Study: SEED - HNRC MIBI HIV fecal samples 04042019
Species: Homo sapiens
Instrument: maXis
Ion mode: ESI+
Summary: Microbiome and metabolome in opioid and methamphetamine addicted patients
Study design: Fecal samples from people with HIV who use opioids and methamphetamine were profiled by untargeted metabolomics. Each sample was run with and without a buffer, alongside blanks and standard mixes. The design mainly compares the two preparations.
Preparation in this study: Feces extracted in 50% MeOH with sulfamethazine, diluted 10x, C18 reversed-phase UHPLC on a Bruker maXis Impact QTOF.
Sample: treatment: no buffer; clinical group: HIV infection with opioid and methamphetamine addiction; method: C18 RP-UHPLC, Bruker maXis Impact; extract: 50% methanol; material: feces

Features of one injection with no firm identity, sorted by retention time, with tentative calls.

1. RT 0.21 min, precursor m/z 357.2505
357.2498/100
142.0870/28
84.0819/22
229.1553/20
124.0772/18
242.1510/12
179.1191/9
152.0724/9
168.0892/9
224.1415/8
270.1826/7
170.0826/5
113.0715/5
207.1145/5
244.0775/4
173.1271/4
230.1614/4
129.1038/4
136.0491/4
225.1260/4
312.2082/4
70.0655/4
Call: Tentative composition C17H33N4O4+. The call may need more than this one scan.
Annotated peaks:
  m/z 357.2498 C17H33N4O4+ (precursor)
  m/z 312.2082 C16H28N2O4+•
  m/z 270.1826 C13H24N3O3+ (loss of C4H9NO)
  m/z 242.1510 C11H20N3O3+ (loss of C6H13NO)
  m/z 229.1553 C11H21N2O3+ (loss of C6H12N2O)
  m/z 225.1260 C11H17N2O3+ (loss of C6H16N2O)
  m/z 224.1415 C11H18N3O2+ (loss of C6H15NO2)
  m/z 179.1191 C10H15N2O+ (loss of C7H18N2O3)
  m/z 170.0826 C8H12NO3+ (loss of C9H21N3O)
  m/z 152.0724 C8H10NO2+
  m/z 142.0870 C7H12NO2+
  m/z 129.1038 C6H13N2O+
  m/z 124.0772 C7H10NO+
  m/z 113.0715 C5H9N2O+
  m/z 84.0819 C5H10N+
  m/z 70.0655 C4H8N+

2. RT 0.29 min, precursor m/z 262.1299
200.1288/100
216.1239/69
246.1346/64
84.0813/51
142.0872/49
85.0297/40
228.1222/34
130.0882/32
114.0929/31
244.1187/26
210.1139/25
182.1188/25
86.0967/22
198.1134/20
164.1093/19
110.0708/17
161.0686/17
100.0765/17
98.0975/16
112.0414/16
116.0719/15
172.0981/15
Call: Tentative composition C11H20NO6+.
Annotated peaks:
  m/z 244.1187 C11H18NO5+ (loss of H2O)
  m/z 216.1239 C10H18NO4+ (loss of CH2O2)
  m/z 200.1288 C10H18NO3+ (loss of CH2O3)
  m/z 198.1134 C10H16NO3+ (loss of CH2O2 + H2O)
  m/z 182.1188 C10H16NO2+ (loss of CH4O4)
  m/z 172.0981 C8H14NO3+ (loss of C3H6O3)
  m/z 142.0872 C7H12NO2+ (loss of C4H8O4)
  m/z 130.0882 C6H12NO2+ (loss of C5H8O4)
  m/z 116.0719 C5H10NO2+ (loss of C6H10O4)
  m/z 114.0929 C6H12NO+ (loss of C5H8O5)
  m/z 100.0765 C5H10NO+ (loss of C6H10O5)
  m/z 98.0975 C6H12N+ (loss of C5H8O6)
  m/z 86.0967 C5H12N+ (loss of C6H8O6)
  m/z 85.0297 C4H5O2+ (loss of C7H15NO4)
  m/z 84.0813 C5H10N+ (loss of C6H10O6)

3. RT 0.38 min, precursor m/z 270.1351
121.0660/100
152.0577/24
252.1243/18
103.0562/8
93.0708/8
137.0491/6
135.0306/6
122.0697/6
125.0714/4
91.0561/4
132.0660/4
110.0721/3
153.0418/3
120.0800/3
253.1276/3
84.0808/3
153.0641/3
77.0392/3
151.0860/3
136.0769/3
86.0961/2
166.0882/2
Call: Tentative composition C13H20NO5+. A better scan would help confirm this.
Annotated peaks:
  m/z 252.1243 C13H18NO4+ (loss of H2O)
  m/z 135.0306 C4H7O5+ (loss of C9H13N)
  m/z 121.0660 C8H9O+ (loss of C5H11NO4)
  m/z 93.0708 C7H9+ (loss of C6H11NO5)

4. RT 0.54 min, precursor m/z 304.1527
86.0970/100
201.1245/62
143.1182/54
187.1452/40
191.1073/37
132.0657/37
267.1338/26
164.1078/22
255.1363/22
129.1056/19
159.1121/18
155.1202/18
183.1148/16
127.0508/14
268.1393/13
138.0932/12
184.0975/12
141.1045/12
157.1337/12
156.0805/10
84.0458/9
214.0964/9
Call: Tentative composition C12H22N3O6+. The call may need more than this one scan.
Annotated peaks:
  m/z 201.1245 C9H17N2O3+ (loss of C3H5NO3)
  m/z 191.1073 C10H13N3O+•
  m/z 187.1452 C9H19N2O2+ (loss of C3H3NO4)
  m/z 184.0975 C9H14NO3+ (loss of C3H8N2O3)
  m/z 183.1148 C9H15N2O2+ (loss of C3H7NO4)
  m/z 164.1078 C10H14NO+ (loss of C2H8N2O5)
  m/z 157.1337 C8H17N2O+ (loss of C4H5NO5)
  m/z 143.1182 C7H15N2O+ (loss of C5H7NO5)
  m/z 138.0932 C8H12NO+ (loss of C4H10N2O5)
  m/z 132.0657 C5H10NO3+ (loss of C7H12N2O3)
  m/z 127.0508 C5H7N2O2+ (loss of C7H15NO4)
  m/z 86.0970 C5H12N+
  m/z 84.0458 C4H6NO+

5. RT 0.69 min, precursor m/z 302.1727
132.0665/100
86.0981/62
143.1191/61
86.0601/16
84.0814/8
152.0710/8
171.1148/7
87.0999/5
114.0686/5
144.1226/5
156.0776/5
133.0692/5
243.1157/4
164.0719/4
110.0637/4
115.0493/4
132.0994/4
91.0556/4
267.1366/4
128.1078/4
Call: Ion C13H24N3O5+, likely [M+H]+ of C13H23N3O5; structure open. Likely class: Carboxylic acids and derivatives. A better scan would help confirm this.
Candidates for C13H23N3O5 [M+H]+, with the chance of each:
  CC(C)CC(NC(=O)CN)C(=O)N1CC(O)CC1C(=O)O (0.24)
  CCC(C)C(NC(=O)CN)C(=O)N1CC(O)CC1C(=O)O (in silico) (0.06)
  other (0.70)
Annotated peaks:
  m/z 171.1148 C8H15N2O2+ (loss of C5H9NO3)
  m/z 164.0719 C9H10NO2+ (loss of C4H14N2O3)
  m/z 156.0776 C6H10N3O2+ (loss of C7H14O3)
  m/z 152.0710 C8H10NO2+ (loss of C5H14N2O3)
  m/z 143.1191 C7H15N2O+ (loss of C6H9NO4)
  m/z 132.0665 C5H10NO3+ (loss of C8H14N2O2)
  m/z 86.0981 C5H12N+
  m/z 86.0601 C4H8NO+
  m/z 84.0814 C5H10N+

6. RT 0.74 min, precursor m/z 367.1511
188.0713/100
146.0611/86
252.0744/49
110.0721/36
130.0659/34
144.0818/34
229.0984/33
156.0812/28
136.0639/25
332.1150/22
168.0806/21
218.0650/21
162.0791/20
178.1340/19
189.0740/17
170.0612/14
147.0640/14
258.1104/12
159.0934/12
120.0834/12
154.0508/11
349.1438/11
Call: Likely 1-beta-D-Glucopyranosyl-L-tryptophan, NC(Cc1cn(C2OC(CO)C(O)C(O)C2O)c2ccccc12)C(=O)O or a close isomer (C17H22N2O7, [M+H]+).
Candidates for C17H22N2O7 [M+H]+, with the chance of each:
  1-beta-D-Glucopyranosyl-L-tryptophan, NC(Cc1cn(C2OC(CO)C(O)C(O)C2O)c2ccccc12)C(=O)O (0.47)
  Tryptophan 2-C-mannoside, NC(Cc1c(C2OC(CO)C(O)C(O)C2O)[nH]c2ccccc12)C(=O)O (0.09)
  NC(Cc1c[nH]c2ccccc12)C(=O)OC1C(O)OC(CO)C(O)C1O (0.04)
  other (0.40)
Annotated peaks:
  m/z 349.1438 C17H21N2O6+ (loss of H2O)
  m/z 332.1150 C17H18NO6+ (loss of H2O + NH3)
  m/z 258.1104 C12H18O6+•
  m/z 252.0744 C11H12N2O5+•
  m/z 229.0984 C13H13N2O2+ (loss of C4H10O5)
  m/z 188.0713 C11H10NO2+ (loss of C6H13NO5)
  m/z 170.0612 C11H8NO+ (loss of C6H15NO6)
  m/z 162.0791 C9H10N2O+•
  m/z 159.0934 C10H11N2+
  m/z 156.0812 C11H10N+
  m/z 154.0508 C7H8NO3+
  m/z 146.0611 C9H8NO+
  m/z 144.0818 C10H10N+
  m/z 136.0639 C7H8N2O+•
  m/z 130.0659 C9H8N+

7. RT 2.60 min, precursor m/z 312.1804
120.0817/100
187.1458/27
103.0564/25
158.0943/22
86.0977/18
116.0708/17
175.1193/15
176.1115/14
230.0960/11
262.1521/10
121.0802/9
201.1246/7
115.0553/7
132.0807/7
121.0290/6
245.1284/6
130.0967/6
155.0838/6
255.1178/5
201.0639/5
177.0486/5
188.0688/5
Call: Ion formula C16H26NO5+; adduct and structure open. A better scan would help confirm this.
Annotated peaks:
  m/z 230.0960 C14H14O3+•
  m/z 132.0807 C9H10N+ (loss of C7H16O5)
  m/z 121.0290 C7H5O2+ (loss of C9H21NO3)
  m/z 120.0817 C8H10N+ (loss of C8H16O5)
  m/z 116.0708 C5H10NO2+ (loss of C11H16O3)
  m/z 115.0553 C9H7+ (loss of C7H19NO5)
  m/z 86.0977 C5H12N+

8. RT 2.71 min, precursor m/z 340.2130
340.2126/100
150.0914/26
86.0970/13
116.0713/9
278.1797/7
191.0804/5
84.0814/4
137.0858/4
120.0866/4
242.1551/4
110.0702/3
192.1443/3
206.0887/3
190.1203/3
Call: Fragments with one fitting formula: 116.0713 C5H10NO2+, 86.0970 C5H12N+, 84.0814 C5H10N+. Possible markers: 86.0970 (leucine or isoleucine immonium). Ranked ion formulas (unconfirmed): C18H30NO5+ (63% of fragment height). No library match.

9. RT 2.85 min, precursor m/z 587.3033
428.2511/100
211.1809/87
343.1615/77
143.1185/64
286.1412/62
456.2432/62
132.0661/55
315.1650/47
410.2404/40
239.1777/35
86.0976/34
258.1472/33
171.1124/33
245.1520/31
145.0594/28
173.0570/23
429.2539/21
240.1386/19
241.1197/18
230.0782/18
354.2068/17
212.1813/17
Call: Fragments with one fitting formula: 132.0661 C5H10NO3+, 86.0976 C5H12N+. Possible markers: 86.0976 (leucine or isoleucine immonium). No formula scored well. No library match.

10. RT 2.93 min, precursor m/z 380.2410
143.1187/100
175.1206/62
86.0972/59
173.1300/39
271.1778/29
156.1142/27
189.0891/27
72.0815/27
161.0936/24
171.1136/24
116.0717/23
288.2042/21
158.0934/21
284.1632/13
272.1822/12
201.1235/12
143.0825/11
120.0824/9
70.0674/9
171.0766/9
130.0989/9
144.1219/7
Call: Fragments with one fitting formula: 120.0824 C8H10N+, 116.0717 C5H10NO2+, 86.0972 C5H12N+, 72.0815 C4H10N+. Possible markers: 86.0972 (leucine or isoleucine immonium). No formula scored well. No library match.

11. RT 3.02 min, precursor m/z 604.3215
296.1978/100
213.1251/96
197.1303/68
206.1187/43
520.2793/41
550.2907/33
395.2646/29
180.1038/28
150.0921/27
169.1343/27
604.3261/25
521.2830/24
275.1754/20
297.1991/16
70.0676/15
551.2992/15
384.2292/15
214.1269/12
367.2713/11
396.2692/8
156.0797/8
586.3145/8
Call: Ion C26H46N5O11+, likely [M+H]+ of C26H45N5O11; structure open. A better scan would help confirm this.
Annotated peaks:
  m/z 604.3261 C26H46N5O11+ (precursor)
  m/z 586.3145 C26H44N5O10+ (loss of H2O)
  m/z 550.2907 C26H40N5O8+ (loss of 3 H2O)
  m/z 521.2830 C22H41N4O10+ (loss of C4H5NO)
  m/z 395.2646 C19H39O8+
  m/z 296.1978 C15H26N3O3+
  m/z 213.1251 C10H17N2O3+
  m/z 206.1187 C12H16NO2+
  m/z 197.1303 C10H17N2O2+
  m/z 180.1038 C10H14NO2+
  m/z 169.1343 C9H17N2O+
  m/z 150.0921 C9H12NO+

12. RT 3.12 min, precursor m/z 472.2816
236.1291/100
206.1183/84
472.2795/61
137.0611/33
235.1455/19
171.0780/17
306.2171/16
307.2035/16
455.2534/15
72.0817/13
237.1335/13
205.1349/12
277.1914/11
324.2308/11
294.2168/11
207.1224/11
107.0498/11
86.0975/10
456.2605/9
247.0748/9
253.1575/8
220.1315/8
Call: Ranked ion formulas (unconfirmed): C26H38N3O5+ (92% of fragment height). The first would be C26H37N3O5 as [M+H]+. Under C26H38N3O5+: main product ions: 324.2308 C17H30N3O3+, 307.2035 C17H27N2O3+, 277.1914 C16H25N2O2+, 253.1575 C13H21N2O3+, 236.1291 C13H18NO3+, 235.1455 C13H19N2O2+, 220.1315 C8H18N3O4+, 206.1183 C12H16NO2+, 205.1349 C12H17N2O+, 171.0780 C7H11N2O3+, 137.0611 C8H9O2+, 107.0498 C7H7O+, 86.0975 C5H12N+, 72.0817 C4H10N+. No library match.

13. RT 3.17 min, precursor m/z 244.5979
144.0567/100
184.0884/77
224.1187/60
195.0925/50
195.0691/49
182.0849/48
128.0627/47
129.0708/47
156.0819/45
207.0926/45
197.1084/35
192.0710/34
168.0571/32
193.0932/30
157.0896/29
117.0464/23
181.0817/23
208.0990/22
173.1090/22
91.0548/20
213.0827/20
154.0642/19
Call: No formula scored well. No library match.

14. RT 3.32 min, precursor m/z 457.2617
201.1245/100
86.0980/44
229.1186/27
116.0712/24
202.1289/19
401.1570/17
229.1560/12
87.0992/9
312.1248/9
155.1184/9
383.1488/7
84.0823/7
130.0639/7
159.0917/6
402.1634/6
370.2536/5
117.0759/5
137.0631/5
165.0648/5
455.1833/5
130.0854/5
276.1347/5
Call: Fragments with one fitting formula: 116.0712 C5H10NO2+, 86.0980 C5H12N+, 84.0823 C5H10N+. Possible markers: 86.0980 (leucine or isoleucine immonium). No formula scored well. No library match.

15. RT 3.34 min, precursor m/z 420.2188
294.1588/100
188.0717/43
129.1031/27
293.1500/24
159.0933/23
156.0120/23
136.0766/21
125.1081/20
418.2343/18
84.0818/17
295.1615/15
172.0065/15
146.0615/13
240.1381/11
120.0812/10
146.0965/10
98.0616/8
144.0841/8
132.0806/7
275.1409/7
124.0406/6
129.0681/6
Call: Fragments with one fitting formula: 125.1081 C7H13N2+, 124.0406 C6H6NO2+, 120.0812 C8H10N+, 98.0616 C5H8NO+, 84.0818 C5H10N+. Possible markers: 84.0818 (lysine or pipecolate immonium). No formula scored well. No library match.

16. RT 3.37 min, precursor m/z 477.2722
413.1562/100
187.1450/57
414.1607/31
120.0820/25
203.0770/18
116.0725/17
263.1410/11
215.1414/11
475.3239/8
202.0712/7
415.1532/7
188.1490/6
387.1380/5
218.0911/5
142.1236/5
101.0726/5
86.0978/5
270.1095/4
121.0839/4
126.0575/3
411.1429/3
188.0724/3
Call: Tentative composition C24H37N4O6+.

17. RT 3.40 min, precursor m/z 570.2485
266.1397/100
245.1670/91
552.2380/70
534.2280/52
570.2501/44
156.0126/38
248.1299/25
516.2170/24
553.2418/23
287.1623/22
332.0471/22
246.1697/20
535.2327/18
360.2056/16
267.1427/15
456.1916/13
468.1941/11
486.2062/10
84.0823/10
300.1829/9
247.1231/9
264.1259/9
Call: Precursor loses H2O to 552.2380, 2 H2O to 534.2280, 3 H2O to 516.2170. Fragments with one fitting formula: 84.0823 C5H10N+. No formula scored well. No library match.

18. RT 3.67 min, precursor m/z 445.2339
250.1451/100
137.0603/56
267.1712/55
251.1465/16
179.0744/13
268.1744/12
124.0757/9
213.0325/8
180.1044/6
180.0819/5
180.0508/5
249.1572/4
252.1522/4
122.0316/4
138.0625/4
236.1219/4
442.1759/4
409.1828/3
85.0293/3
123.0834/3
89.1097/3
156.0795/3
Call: [M+H]+ of C24H32N2O6; best candidate, uncertain: JBIR-94, COc1cc(CCC(=O)NCCCCNC(=O)CCc2ccc(O)c(OC)c2)ccc1O. Likely class: Phenols.
Candidates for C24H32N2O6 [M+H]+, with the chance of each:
  JBIR-94, COc1cc(CCC(=O)NCCCCNC(=O)CCc2ccc(O)c(OC)c2)ccc1O (0.65)
  other (0.35)
Annotated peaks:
  m/z 267.1712 C14H23N2O3+ (loss of C10H10O3)
  m/z 250.1451 C14H20NO3+ (loss of C10H13NO3)
  m/z 180.0819 C13H10N+
  m/z 180.0508 C5H10NO6+
  m/z 179.0744 C13H9N+•
  m/z 137.0603 C8H9O2+
  m/z 124.0757 C7H10NO+

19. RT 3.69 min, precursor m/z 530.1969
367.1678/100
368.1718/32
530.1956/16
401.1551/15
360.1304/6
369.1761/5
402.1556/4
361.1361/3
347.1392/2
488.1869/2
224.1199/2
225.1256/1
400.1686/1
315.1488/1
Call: [M+H]+ of C27H27N7O3S, probably CC(=O)NC(CSC(CC#N)c1cc(C)c(Nc2ccnc(Nc3ccc(C#N)cc3)n2)c(C)c1)C(=O)O.
Candidates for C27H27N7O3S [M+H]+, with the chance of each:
  CC(=O)NC(CSC(CC#N)c1cc(C)c(Nc2ccnc(Nc3ccc(C#N)cc3)n2)c(C)c1)C(=O)O (0.79)
  other (0.21)
Annotated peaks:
  m/z 530.1956 C27H28N7O3S+ (precursor)
  m/z 367.1678 C22H19N6+ from *C(CC#N)c1cc(C)c(Nc2ccnc(Nc3ccc(C#N)cc3)n2)c(C)c1
  m/z 360.1304 C20H18N5S+ (loss of C7H10N2O3)

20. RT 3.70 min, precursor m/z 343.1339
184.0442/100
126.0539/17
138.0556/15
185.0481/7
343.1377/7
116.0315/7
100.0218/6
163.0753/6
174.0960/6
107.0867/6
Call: Tentative composition C15H23N2O5S+.
Annotated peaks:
  m/z 343.1377 C15H23N2O5S+ (precursor)
  m/z 184.0442 C8H10NO2S+ (loss of C7H13NO3)
  m/z 174.0960 C8H16NOS+ (loss of C7H7NO4)
  m/z 138.0556 C7H8NO2+
  m/z 107.0867 C8H11+
  m/z 100.0218 C4H6NS+

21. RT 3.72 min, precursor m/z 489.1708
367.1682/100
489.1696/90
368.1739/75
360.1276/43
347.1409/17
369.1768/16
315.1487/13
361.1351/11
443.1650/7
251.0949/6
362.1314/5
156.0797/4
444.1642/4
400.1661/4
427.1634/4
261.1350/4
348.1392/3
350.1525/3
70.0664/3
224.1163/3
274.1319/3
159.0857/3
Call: Precursor loses C5H7NO3 to 360.1276. Ranked ion formulas (unconfirmed): C24H29N2O7S+ (100% of fragment height). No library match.

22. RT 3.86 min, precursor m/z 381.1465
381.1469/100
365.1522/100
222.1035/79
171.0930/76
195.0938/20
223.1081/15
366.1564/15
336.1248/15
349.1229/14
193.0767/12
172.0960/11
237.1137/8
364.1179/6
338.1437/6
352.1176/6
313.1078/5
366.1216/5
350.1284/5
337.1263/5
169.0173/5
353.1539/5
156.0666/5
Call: Tentative composition C22H17N6O+.
Annotated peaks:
  m/z 381.1469 C22H17N6O+ (precursor)
  m/z 353.1539 C21H17N6+ (loss of CO)
  m/z 349.1229 C21H13N6+ (loss of CH4O)
  m/z 338.1437 C21H16N5+ (loss of HNCO)
  m/z 336.1248 C21H14N5+ (loss of CH3NO)
  m/z 237.1137 C14H13N4+ (loss of C8H4N2O)
  m/z 222.1035 C14H12N3+ (loss of C8H5N3O)
  m/z 195.0938 C13H11N2+ (loss of C9H6N4O)
  m/z 193.0767 C13H9N2+ (loss of C9H8N4O)
  m/z 171.0930 C11H11N2+
